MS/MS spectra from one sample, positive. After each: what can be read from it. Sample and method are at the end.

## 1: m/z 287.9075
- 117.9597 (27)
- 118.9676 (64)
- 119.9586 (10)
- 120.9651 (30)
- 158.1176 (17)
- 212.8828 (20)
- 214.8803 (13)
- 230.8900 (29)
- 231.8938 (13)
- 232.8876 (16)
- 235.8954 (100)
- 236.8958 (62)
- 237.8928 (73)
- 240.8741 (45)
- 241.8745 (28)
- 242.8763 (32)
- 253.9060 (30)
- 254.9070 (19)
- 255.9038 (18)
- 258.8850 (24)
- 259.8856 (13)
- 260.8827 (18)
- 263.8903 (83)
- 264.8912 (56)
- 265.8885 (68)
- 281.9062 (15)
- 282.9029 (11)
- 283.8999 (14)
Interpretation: Likely inorganic or metal-containing ion. RT 10.9 min.

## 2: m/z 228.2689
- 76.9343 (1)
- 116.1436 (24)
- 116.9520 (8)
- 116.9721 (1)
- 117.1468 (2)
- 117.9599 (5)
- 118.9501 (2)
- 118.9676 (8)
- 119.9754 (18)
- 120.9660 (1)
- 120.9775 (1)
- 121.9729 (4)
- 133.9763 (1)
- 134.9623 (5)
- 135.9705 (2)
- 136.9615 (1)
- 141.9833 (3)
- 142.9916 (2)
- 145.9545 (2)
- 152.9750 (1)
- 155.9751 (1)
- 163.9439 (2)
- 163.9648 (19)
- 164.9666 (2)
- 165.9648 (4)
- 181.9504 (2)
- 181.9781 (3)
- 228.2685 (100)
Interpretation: Tentative composition C15H34N+. This scan alone may not settle the call. RT 10.9 min.

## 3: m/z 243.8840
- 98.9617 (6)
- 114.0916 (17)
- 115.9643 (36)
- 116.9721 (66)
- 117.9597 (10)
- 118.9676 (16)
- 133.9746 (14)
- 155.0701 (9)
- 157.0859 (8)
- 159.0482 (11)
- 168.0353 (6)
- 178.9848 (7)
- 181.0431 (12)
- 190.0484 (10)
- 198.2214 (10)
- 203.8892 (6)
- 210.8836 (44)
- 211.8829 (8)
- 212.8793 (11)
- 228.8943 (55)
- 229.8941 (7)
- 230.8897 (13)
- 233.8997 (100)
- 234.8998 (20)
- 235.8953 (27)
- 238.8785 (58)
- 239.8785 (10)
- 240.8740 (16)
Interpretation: Likely inorganic or metal-containing ion. RT 10.9 min.

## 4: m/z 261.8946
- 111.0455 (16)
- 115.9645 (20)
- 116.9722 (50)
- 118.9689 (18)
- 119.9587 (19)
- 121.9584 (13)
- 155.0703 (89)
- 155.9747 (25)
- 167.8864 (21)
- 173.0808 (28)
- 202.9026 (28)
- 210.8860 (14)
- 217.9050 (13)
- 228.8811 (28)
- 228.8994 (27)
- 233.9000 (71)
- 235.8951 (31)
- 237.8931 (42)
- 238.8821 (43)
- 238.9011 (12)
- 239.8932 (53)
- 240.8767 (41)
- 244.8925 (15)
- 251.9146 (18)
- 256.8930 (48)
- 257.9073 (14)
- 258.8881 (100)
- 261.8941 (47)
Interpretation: Likely inorganic or metal-containing ion. RT 10.9 min.

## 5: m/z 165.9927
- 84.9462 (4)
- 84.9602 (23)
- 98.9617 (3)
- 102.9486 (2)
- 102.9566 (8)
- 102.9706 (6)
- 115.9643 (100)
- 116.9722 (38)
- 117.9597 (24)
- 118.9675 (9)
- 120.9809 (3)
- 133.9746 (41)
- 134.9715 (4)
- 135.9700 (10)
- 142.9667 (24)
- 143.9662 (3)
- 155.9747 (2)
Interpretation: Likely inorganic or metal-containing ion. RT 10.9 min.

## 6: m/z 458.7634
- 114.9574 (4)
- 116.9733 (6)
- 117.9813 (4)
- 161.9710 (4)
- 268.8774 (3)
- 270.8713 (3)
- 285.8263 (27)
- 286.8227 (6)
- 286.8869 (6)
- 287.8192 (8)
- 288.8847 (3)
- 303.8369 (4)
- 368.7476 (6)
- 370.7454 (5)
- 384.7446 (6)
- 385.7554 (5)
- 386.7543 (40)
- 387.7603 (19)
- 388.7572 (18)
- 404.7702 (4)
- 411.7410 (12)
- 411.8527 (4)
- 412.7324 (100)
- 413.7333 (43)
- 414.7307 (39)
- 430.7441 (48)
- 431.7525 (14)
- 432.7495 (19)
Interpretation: Likely inorganic or metal-containing ion. RT 10.9 min.

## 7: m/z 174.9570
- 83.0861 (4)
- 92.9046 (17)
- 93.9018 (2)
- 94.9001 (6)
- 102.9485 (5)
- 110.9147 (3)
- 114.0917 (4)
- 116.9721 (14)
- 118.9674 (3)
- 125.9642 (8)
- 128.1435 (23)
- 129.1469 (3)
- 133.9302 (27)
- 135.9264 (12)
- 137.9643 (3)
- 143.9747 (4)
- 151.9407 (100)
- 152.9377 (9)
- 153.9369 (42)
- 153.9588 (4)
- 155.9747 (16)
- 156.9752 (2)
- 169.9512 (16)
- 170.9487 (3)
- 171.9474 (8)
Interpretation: Likely inorganic or metal-containing ion. RT 10.9 min.

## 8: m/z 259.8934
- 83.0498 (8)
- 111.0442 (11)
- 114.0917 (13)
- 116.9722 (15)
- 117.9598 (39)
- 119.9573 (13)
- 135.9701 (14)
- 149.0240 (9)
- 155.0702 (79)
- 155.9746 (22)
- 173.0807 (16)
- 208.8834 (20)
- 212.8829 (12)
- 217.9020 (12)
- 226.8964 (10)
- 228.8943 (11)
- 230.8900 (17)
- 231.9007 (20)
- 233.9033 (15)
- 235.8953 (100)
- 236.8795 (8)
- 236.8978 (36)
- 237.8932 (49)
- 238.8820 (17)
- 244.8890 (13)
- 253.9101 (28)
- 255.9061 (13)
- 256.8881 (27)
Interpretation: Likely inorganic or metal-containing ion. RT 10.9 min.

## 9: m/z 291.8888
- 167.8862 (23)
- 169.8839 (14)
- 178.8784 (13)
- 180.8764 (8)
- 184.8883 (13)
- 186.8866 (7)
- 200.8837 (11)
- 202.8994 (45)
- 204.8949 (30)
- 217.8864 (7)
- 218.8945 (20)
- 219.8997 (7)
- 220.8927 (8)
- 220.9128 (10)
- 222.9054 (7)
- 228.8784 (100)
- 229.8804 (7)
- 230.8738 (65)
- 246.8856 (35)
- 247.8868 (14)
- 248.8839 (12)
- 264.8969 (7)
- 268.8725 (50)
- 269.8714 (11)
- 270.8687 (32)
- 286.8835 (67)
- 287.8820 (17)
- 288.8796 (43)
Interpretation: Likely inorganic or metal-containing ion. RT 10.9 min.

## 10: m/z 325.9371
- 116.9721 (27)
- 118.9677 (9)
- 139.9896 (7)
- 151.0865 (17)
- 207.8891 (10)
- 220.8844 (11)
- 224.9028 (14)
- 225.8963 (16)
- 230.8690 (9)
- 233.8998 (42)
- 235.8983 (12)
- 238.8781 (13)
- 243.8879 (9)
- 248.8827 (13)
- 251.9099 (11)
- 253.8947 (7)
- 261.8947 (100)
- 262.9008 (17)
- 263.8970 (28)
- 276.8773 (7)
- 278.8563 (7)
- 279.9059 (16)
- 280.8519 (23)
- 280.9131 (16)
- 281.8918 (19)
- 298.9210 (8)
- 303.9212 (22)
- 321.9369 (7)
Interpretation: Likely inorganic or metal-containing ion. RT 10.9 min.

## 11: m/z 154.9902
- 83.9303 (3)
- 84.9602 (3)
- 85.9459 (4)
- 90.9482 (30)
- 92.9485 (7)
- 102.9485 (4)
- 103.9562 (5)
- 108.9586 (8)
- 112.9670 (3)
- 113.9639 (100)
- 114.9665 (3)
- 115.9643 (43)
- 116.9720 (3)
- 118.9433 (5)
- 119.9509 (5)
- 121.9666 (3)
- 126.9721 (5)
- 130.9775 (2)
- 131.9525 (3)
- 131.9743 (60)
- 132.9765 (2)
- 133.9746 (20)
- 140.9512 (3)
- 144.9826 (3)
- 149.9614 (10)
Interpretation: Likely inorganic or metal-containing ion. RT 11.0 min.

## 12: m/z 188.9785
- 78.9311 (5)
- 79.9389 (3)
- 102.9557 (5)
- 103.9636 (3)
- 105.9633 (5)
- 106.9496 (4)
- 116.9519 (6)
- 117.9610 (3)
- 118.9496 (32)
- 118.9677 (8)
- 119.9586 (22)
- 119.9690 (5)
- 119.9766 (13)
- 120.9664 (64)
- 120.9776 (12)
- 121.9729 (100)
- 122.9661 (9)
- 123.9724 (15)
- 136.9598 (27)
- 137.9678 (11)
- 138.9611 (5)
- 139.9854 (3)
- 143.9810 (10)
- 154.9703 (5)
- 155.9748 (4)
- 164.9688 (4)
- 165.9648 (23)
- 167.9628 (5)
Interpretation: Likely inorganic or metal-containing ion. RT 11.0 min.

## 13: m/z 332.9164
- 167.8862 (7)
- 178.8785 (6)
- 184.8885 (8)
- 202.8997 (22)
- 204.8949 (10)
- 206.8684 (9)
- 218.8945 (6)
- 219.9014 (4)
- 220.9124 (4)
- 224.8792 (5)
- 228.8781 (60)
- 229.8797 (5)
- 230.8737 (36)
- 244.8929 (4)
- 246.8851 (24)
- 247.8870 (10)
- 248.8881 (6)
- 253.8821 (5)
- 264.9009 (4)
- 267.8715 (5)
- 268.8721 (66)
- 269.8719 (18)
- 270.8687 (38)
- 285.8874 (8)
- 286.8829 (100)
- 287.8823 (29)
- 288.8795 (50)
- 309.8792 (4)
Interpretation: Likely inorganic or metal-containing ion. RT 11.0 min.

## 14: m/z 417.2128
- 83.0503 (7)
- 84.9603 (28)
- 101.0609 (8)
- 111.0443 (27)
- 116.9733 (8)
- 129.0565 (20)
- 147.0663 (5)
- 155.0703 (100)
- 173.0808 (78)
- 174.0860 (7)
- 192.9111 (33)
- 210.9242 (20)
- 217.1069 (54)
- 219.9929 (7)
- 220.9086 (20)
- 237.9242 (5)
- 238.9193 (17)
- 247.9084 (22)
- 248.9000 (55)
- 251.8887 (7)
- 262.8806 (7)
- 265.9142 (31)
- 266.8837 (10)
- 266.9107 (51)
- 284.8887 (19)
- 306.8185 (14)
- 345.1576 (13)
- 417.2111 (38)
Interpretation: C20H33O9+; most likely C20H32O9 as [M+H]+. No structure assigned. Much of the strong signal is not assigned to this ion. RT 11.0 min.

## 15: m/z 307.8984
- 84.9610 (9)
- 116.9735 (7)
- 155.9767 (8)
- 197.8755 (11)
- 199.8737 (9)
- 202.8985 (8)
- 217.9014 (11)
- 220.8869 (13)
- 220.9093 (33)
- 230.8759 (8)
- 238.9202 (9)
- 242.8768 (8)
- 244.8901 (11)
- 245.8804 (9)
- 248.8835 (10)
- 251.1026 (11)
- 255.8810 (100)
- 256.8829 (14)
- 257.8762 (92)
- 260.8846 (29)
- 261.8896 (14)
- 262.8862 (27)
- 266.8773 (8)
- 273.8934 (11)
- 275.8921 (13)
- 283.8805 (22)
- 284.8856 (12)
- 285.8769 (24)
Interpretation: Likely inorganic or metal-containing ion. RT 11.0 min.

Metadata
Species: Homo sapiens
MS platform: Q Exactive
Study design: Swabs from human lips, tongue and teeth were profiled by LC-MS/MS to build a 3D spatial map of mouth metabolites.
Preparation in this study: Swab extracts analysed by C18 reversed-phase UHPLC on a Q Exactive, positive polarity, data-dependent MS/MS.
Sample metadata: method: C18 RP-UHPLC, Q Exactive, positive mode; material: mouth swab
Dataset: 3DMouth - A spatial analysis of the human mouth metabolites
